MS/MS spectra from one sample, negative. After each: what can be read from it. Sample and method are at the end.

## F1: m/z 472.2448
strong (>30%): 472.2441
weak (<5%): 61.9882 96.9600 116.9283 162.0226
The ion is C24H39O7S-. The selected precursor is its M+1 isotope peak. RT 298 s. Collision energy 30.

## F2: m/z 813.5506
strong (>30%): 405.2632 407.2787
Tentative composition C48H77O10-. Another ion of the same compound would help confirm this. RT 294 s. Collision energy 30.
Annotated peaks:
- 405.2632 C24H37O5-
- 407.2787 C24H39O5-

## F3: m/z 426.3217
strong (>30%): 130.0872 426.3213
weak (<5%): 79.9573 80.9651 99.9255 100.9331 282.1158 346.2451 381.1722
By mass alone: 130.0872 C6H12NO2-. Tentative formulas, best first: C24H44NO5- 0.38. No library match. RT 311 s. Collision energy 30.

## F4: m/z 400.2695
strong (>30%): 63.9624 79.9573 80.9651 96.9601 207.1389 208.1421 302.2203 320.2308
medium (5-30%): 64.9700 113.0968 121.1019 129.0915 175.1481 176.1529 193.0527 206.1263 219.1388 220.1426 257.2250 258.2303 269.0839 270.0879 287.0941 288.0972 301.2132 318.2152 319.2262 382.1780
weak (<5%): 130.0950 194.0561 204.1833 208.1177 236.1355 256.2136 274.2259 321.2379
By mass alone: 129.0915 C7H13O2-, 121.1019 C9H13-, 113.0968 C7H13O-. No formula scored well. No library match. The spectrum may be mixed. RT 293 s. Collision energy 30.

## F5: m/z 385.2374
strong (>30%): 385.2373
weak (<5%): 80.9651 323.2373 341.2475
Likely formula C24H34O4 ([M-H]-, ion C24H33O4-). RT 300 s. Collision energy 30.
Annotated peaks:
- 323.2373 C23H31O- loss of CH2O3
- 341.2475 C23H33O2- loss of CO2
- 385.2373 precursor
Structure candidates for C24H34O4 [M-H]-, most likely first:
- 12alpha-hydroxy-3-oxochola-4,6-dien-24-oate, CC(CCC(=O)O)C1CCC2C3C=CC4=CC(=O)CCC4(C)C3CC(O)C12C, p=0.28
- CC1=CCCC2C1CCC(C)C2(C)CCC1=CCC(C2=CC(=O)OC2O)OC1, p=0.07
- not listed, p=0.65

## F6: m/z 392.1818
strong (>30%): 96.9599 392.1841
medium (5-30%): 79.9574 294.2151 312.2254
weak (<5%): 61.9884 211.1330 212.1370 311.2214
Likely formula C18H32O7S ([M-H]-, ion C18H31O7S-). The selected precursor is its M+1 isotope peak. RT 299 s. Collision energy 30.

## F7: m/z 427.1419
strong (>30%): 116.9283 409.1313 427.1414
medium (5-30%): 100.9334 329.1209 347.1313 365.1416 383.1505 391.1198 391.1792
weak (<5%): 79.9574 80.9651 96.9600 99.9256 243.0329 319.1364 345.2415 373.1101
Losses from the precursor: H2O to 409.1313, 2 H2O to 391.1198. No formula scored well. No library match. RT 299 s. Collision energy 30.

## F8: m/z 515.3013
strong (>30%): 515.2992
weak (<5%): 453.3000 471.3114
Tentative composition C30H43O7-. RT 290 s. Collision energy 30.
Annotated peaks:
- 453.3000 C29H41O4- loss of CH2O3
- 471.3114 C29H43O5- loss of CO2
- 515.2992 precursor
Structure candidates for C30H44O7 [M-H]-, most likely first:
- C=C(C)C1CCC2(C(=O)O)CCC3(C(=O)O)C(CCC4C5(C)C(C(=O)O)C(O)C(C)(C)C5CCC43C)C12, p=0.09
- CC1(C(=O)O)CCC2(C(=O)O)C(O)CC3(C)C(=CCC4C5(C)CCC(O)C(C)(C=O)C5CCC43C)C2C1, p=0.06
- CC1(C(=O)O)CC(O)C2(C(=O)O)CCC3(C)C(=CCC4C5(C)CCC(O)C(C)(C=O)C5CCC43C)C2C1, p=0.04
- not listed, p=0.81

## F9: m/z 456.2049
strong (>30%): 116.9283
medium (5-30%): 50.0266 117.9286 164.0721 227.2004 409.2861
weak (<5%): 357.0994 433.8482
Tentative composition C22H34NO7S-. Another ion of the same compound would help confirm this. Much of the strong signal is not assigned to this ion. RT 313 s. Collision energy 30.

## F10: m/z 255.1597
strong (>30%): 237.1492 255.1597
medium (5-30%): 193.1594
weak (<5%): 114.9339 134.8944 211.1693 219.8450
Likely formula C14H24O4 ([M-H]-, ion C14H23O4-). Class: Fatty Acyls. RT 293 s. Collision energy 30.
Annotated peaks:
- 193.1594 C13H21O- loss of CH2O3
- 211.1693 C13H23O2- loss of CO2
- 237.1492 C14H21O3- loss of H2O
- 255.1597 precursor

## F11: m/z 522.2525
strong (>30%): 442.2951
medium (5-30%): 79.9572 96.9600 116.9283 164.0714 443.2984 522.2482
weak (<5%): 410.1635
Losses from the precursor: SO3 to 442.2951. Tentative formulas, best first: C27H40NO7S- 0.51. Top candidate: [M-H]- of C27H41NO7S. If C27H40NO7S-: assigned ions: 442.2951 C27H40NO4-, 410.1635 C20H28NO6S-, 164.0714 C9H10NO2-, 96.9600 HO4S-. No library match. RT 291 s. Collision energy 30.

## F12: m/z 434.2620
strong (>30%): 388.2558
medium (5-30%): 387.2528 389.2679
Tentative composition C25H37O6-. The selected precursor is its M+1 isotope peak. RT 305 s. Collision energy 30.

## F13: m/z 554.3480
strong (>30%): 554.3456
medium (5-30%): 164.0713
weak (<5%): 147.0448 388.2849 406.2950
Likely Phe-CA, CC(CCC(=O)NC(Cc1ccccc1)C(=O)O)C1CCC2C3C(O)CC4CC(O)CCC4(C)C3CC(O)C12C or a close isomer (C33H49NO6, [M-H]-). Class: Steroids and steroid derivatives. RT 303 s. Collision energy 30.
Annotated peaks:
- 147.0448 C9H7O2-
- 164.0713 C9H10NO2-
- 388.2849 C24H38NO3- loss of C9H10O3
- 406.2950 C24H40NO4- loss of C9H8O2
- 554.3456 precursor
Structure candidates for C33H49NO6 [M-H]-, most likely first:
- Phe-CA, CC(CCC(=O)NC(Cc1ccccc1)C(=O)O)C1CCC2C3C(O)CC4CC(O)CCC4(C)C3CC(O)C12C, p=0.14
- not listed, p=0.86

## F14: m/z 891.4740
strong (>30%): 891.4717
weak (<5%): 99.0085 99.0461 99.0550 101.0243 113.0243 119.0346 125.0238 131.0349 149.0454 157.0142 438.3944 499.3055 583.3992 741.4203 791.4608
Tentative composition C47H71O16-. RT 303 s. Collision energy 30.
Annotated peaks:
- 99.0085 C4H3O3-
- 101.0243 C4H5O3-
- 113.0243 C5H5O3-
- 119.0346 C4H7O4-
- 125.0238 C6H5O3-
- 131.0349 C5H7O4-
- 149.0454 C5H9O5-
- 157.0142 C6H5O5-
- 499.3055 C30H43O6-
- 583.3992 C36H55O6-
- 741.4203 C42H61O11- loss of C5H10O5
- 891.4717 precursor
Structure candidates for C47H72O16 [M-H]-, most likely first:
- Soyasaponin gamma-A, CC1=C(O)C(=O)CC(OC2CC(C)(C)CC3C4=CCC5C6(C)CCC(OC7OC(C(=O)O)C(O)C(O)C7OC7OCC(O)C(O)C7O)C(C)(CO)C6CCC5(C)C4(C)CCC23C)O1, p=0.16
- not listed, p=0.84

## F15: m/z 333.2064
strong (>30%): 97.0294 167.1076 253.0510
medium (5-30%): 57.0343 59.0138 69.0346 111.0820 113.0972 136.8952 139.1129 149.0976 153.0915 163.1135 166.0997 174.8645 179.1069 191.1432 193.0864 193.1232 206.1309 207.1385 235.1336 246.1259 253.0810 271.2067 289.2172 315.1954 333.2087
Likely formula C20H30O4 ([M-H]-, ion C20H29O4-). RT 311 s. Collision energy 30.
Annotated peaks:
- 57.0343 C3H5O-
- 59.0138 C2H3O2-
- 69.0346 C4H5O-
- 97.0294 C5H5O2-
- 111.0820 C7H11O-
- 113.0972 C7H13O-
- 139.1129 C9H15O- loss of C11H14O3
- 149.0976 C10H13O- loss of C10H16O3
- 153.0915 C9H13O2- loss of C11H16O2
- 163.1135 C11H15O- loss of C9H14O3
- 166.0997 C10H14O2-•
- 167.1076 C10H15O2- loss of C10H14O2
- 179.1069 C11H15O2- loss of C9H14O2
- 191.1432 C13H19O- loss of C7H10O3
- 193.0864 C11H13O3- loss of C9H16O
- 193.1232 C12H17O2- loss of C8H12O2
- 206.1309 C13H18O2-•
- 207.1385 C13H19O2- loss of C7H10O2
- 235.1336 C14H19O3- loss of C6H10O
- 271.2067 C19H27O- loss of CH2O3
- 289.2172 C19H29O2- loss of CO2
- 315.1954 C20H27O3- loss of H2O
- 333.2087 precursor

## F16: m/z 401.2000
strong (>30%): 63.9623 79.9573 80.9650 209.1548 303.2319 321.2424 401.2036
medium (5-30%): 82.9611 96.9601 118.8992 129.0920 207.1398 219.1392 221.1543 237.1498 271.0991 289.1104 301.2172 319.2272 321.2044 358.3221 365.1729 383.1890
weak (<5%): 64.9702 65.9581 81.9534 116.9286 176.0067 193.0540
Losses from the precursor: H2O to 383.1890, SO3 to 321.2424. Tentative formulas, best first: C20H33O6S- 0.87. Top candidate: [M-H]- of C20H34O6S. If C20H33O6S-: peaks explained: 383.1890 C20H31O5S-, 321.2424 C20H33O3-, 319.2272 C20H31O3-, 303.2319 C20H31O2-, 301.2172 C20H29O2-, 289.1104 C13H21O5S-, 237.1498 C14H21O3-, 221.1543 C14H21O2-, 219.1392 C14H19O2-, 209.1548 C13H21O2-, 193.0540 C7H13O4S-, 129.0920 C7H13O2-, 96.9601 HO4S-, 80.9650 HO3S-, 64.9702 HO2S-. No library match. RT 300 s. Collision energy 30.

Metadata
Sample origin: Mus musculus
MS platform: Thermo Orbitrap Exploris 120
Sample metadata: treatment: sodium fluoride (gavage); time: 8 weeks; material: ileal contents; dose: 24 mg/kg; strain: C57BL/6J; extract: 80% methanol-water
Project: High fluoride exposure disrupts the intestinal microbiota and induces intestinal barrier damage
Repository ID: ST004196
